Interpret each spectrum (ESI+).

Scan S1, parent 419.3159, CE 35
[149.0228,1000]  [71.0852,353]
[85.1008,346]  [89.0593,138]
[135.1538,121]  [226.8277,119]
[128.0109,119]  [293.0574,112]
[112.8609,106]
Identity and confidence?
Likely Diisononyl phthalate, CC(C)CCCCCCOC(=O)c1ccccc1C(=O)OCCCCCCC(C)C or a close isomer (C26H42O4, [M+H]+). Class: Benzene and substituted derivatives. Retention 68 s.
Possible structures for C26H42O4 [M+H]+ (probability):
  0.33 Diisononyl phthalate, CC(C)CCCCCCOC(=O)c1ccccc1C(=O)OCCCCCCC(C)C
  0.09 Bis(3,5,5-trimethylhexyl) phthalate, CC(CCOC(=O)c1ccccc1C(=O)OCCC(C)CC(C)(C)C)CC(C)(C)C
  0.05 bis(2,4-dimethylheptyl) benzene-1,2-dicarboxylate, CCCC(C)CC(C)COC(=O)c1ccccc1C(=O)OCC(C)CC(C)CCC
  0.04 Dinonyl phthalate, CCCCCCCCCOC(=O)c1ccccc1C(=O)OCCCCCCCCC
  0.49 not listed
Assigned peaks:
  m/z 149.0228 C8H5O3+
  m/z 128.0109 C5H4O4+•
  m/z 85.1008 C6H13+
  m/z 71.0852 C5H11+

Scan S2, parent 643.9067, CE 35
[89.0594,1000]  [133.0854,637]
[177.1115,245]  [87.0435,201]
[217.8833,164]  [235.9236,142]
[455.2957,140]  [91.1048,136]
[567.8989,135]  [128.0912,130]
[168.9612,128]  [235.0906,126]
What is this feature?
No confident formula. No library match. The spectrum may be mixed. Retention 67 s.

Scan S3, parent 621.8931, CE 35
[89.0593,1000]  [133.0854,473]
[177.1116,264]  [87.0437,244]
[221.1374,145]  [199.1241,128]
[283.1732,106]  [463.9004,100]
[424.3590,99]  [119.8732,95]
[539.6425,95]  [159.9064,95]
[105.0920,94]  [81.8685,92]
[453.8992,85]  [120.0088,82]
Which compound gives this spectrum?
No confident formula. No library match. The spectrum may be mixed. Retention 66 s.

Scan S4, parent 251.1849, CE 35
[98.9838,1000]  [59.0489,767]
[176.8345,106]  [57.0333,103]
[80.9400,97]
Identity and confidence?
Tentative composition C12H27O5+. Much of the strong signal is not assigned to this ion. Retention 67 s.

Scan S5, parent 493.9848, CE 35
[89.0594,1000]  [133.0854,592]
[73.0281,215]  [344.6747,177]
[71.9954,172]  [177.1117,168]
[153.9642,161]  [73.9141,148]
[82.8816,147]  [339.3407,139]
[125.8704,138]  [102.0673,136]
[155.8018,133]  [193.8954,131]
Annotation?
No confident formula. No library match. The spectrum may be mixed. Retention 64 s.

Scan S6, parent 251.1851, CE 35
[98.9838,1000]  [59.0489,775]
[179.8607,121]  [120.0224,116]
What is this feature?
Tentative composition C12H27O5+. A better scan would help confirm this. Much of the strong signal is not assigned to this ion. The spectrum may be mixed. Retention 63 s.

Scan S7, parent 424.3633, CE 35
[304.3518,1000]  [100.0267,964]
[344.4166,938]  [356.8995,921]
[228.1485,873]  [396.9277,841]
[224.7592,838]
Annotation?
Tentative composition C22H50NO6+. A better scan would help confirm this. Much of the strong signal is not assigned to this ion. Retention 64 s.

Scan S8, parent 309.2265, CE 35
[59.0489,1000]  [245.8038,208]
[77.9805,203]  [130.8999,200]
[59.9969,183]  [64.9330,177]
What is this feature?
[M+H]+ of C15H32O6; best candidate, uncertain: PPG (5), CC(O)COC(C)COC(C)COC(C)COC(C)CO. Retention 68 s.
Possible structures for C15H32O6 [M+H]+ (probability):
  0.57 PPG (5), CC(O)COC(C)COC(C)COC(C)COC(C)CO
  0.43 not listed
Assigned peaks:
  m/z 59.0489 C3H7O+

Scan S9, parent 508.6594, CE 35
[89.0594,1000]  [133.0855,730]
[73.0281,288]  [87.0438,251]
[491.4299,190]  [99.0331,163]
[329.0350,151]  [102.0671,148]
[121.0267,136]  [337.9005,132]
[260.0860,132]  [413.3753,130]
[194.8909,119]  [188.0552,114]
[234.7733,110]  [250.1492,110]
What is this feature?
No confident formula. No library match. The spectrum may be mixed. Retention 68 s.

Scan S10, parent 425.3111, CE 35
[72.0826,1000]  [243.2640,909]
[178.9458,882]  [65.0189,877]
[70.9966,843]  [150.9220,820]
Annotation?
Tentative composition C21H45O8+. A better scan would help confirm this. Much of the strong signal is not assigned to this ion. Retention 67 s.

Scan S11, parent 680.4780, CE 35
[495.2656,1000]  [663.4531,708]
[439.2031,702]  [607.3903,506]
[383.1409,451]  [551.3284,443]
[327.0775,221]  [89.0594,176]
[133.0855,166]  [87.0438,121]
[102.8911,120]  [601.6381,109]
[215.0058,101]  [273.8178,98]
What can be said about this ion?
[M+NH4]+ of C42H63O4P; best candidate, uncertain: Tris(2,4-di-tert-butylphenyl)phosphate, CC(C)(C)c1ccc(OP(=O)(Oc2ccc(C(C)(C)C)cc2C(C)(C)C)Oc2ccc(C(C)(C)C)cc2C(C)(C)C)c(C(C)(C)C)c1. Class: Organic phosphoric acids and derivatives. Retention 68 s.
Possible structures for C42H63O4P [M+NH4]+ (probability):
  0.52 Tris(2,4-di-tert-butylphenyl)phosphate, CC(C)(C)c1ccc(OP(=O)(Oc2ccc(C(C)(C)C)cc2C(C)(C)C)Oc2ccc(C(C)(C)C)cc2C(C)(C)C)c(C(C)(C)C)c1
  0.48 not listed
Assigned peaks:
  m/z 663.4531 C42H64O4P+ (NH3 lost)
  m/z 607.3903 C38H56O4P+ (C4H11N lost)
  m/z 495.2656 C30H40O4P+
  m/z 327.0775 C18H16O4P+

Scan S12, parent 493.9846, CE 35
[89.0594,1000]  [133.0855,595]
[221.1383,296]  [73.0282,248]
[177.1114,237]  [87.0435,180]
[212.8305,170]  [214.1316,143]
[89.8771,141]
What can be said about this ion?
No confident formula. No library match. The spectrum may be mixed. Retention 68 s.

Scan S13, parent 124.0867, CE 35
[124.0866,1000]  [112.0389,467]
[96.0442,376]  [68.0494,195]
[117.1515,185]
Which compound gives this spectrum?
Tentative composition C6H10N3+. A better scan would help confirm this. The spectrum may be mixed. Retention 65 s.

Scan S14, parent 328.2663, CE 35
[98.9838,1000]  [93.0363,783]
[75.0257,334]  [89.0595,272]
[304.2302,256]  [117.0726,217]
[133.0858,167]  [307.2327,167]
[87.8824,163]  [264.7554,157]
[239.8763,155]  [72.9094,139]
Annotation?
No confident formula. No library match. Retention 63 s.

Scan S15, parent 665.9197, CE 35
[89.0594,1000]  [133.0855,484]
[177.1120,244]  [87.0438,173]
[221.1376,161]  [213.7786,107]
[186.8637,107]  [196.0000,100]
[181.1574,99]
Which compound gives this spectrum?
No confident formula. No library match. The spectrum may be mixed. Retention 66 s.

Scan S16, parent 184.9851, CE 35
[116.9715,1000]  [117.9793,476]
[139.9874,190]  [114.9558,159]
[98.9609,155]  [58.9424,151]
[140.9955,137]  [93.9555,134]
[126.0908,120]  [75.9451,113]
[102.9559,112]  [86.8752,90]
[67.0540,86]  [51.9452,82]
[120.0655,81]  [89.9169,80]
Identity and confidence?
Likely inorganic or metal-containing ion. Retention 66 s.

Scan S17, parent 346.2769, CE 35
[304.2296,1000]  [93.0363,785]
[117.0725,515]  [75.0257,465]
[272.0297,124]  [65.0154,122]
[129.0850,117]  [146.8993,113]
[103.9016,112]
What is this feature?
Precursor loses C3H6 to 304.2296. Tentative formulas, best first: C19H40NO2S+ (score 0.19, explains 66%). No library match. Retention 66 s.

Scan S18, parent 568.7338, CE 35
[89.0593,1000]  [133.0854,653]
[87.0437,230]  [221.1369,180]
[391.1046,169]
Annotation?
No confident formula. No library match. The spectrum may be mixed. Retention 65 s.

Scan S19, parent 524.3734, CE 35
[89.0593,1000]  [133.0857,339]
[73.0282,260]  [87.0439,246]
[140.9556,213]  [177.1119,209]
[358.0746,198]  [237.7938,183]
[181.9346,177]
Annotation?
No confident formula. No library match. The spectrum may be mixed. Retention 64 s.

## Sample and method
Species: Homo sapiens
Mass spectrometer: Obitrap ID-X Tribrid
Method: HILIC, positive ESI, metabolomics
Clinical group: deceased body donor
Material: tibial bone
Time: 872 days post-mortem
Decomposition stage: Skeletonised
Study: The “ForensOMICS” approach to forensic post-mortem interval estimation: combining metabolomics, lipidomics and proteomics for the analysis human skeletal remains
